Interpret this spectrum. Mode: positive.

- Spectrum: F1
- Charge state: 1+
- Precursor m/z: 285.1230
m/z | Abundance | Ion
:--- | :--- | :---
56.046 | 5 | 
79.102 | 5 | 
84.081 | 8 | C5H10N+
86.097 | 5 | 
183.092 | 28 | C12H11N2+
285.124 | 100 | C16H17N2O3+ (precursor)
Annotation: Ion C16H17N2O3+, likely [M+H]+ of C16H16N2O3; structure open. Estimated probability 0.74. RT 2.8 min.

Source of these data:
Organism or sample type: Rattus norvegicus
Mass spectrometer: Q Exactive
Preparation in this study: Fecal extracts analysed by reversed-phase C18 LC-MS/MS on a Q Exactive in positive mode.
Treatment: control diet
Material: feces
Dataset: ONR Primary - Rat - fecal
Repository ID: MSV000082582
